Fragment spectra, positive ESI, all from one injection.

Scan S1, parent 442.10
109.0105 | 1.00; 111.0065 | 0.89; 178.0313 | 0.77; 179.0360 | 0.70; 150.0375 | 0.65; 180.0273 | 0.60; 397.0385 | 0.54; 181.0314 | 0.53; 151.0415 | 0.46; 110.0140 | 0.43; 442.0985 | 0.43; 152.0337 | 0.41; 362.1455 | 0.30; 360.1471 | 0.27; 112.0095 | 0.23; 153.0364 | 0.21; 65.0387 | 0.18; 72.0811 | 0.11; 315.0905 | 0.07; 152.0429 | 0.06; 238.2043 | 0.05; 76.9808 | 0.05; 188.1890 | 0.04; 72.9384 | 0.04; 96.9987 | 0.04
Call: Fragments with one fitting formula: 72.0811 C4H10N+, 65.0387 C5H5+. No formula scored well. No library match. RT = 3.9 min

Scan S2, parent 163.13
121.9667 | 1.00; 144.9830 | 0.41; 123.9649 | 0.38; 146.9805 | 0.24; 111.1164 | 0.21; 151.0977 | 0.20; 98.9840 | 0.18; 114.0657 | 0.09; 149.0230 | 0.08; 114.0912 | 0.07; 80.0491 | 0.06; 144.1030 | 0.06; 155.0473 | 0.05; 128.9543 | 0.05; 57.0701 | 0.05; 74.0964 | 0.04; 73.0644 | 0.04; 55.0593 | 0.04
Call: No formula scored well. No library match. RT = 2.3 min

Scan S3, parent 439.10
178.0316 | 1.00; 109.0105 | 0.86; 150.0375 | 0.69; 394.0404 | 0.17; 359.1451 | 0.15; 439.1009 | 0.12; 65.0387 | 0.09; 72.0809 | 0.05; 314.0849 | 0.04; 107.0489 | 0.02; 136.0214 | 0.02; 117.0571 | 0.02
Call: Fragments with one fitting formula: 72.0809 C4H10N+, 65.0387 C5H5+. No formula scored well. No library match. RT = 3.7 min

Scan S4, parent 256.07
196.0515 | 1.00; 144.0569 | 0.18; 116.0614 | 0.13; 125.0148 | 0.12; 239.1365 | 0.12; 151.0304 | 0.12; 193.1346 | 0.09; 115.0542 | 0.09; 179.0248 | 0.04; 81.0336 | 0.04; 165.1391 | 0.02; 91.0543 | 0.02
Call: Probably not a sample metabolite as such: calcium adduct ion, CaC7H17N2O4Na+. RT = 4.3 min

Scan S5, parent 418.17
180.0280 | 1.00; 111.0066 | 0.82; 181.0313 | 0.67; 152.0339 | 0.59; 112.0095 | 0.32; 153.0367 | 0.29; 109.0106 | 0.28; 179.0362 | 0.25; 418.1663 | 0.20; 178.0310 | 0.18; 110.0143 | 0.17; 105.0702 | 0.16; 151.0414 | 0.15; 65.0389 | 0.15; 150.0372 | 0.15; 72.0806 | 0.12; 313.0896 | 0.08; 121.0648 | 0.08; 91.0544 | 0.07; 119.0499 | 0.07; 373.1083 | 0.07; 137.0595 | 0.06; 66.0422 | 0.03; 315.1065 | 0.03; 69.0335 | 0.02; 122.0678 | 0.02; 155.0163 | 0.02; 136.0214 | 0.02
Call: Fragments with one fitting formula: 152.0339 C7H6NO3+, 121.0648 C8H9O+, 105.0702 C8H9+, 91.0544 C7H7+, 72.0806 C4H10N+, 65.0389 C5H5+. No formula scored well. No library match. RT = 3.8 min

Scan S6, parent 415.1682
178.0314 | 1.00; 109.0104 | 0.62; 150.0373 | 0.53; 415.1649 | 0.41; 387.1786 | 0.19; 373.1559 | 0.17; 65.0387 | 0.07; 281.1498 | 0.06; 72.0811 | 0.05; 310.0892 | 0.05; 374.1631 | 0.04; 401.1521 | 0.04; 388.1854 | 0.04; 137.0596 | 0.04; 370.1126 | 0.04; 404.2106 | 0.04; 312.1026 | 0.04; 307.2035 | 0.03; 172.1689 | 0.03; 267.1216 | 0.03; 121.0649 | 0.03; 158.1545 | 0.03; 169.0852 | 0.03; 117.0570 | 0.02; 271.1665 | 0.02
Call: Fragments with one fitting formula: 72.0811 C4H10N+, 65.0387 C5H5+. No formula scored well. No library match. RT = 4.1 min

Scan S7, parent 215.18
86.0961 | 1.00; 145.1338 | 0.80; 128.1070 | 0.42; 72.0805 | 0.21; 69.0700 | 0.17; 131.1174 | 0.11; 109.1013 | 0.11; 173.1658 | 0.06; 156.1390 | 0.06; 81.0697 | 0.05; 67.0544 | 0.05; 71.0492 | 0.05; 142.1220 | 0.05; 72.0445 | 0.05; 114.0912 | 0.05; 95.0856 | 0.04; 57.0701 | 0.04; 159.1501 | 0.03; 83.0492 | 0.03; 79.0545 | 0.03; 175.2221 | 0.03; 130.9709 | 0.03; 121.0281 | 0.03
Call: Fragments with one fitting formula: 109.1013 C8H13+, 81.0697 C6H9+, 69.0700 C5H9+, 67.0544 C5H7+. No formula scored well. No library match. RT = 4.2 min

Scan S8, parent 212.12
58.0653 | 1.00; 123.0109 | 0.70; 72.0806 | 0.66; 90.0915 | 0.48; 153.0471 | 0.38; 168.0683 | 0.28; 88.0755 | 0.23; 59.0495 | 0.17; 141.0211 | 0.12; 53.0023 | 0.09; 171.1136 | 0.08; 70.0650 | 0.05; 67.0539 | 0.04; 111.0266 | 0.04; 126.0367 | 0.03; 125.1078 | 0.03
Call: Fragments with one fitting formula: 72.0806 C4H10N+, 58.0653 C3H8N+. No formula scored well. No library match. RT = 0.2 min

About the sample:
Sample origin: Homo sapiens
Instrument: Q Exactive
This injection: method: pHILIC, Q Exactive, positive mode MS/MS; smoking: ExSmoker; material: urine; clinical group: resistant hypertension patients; extract: chloroform/methanol/water (1:3:1)
Title: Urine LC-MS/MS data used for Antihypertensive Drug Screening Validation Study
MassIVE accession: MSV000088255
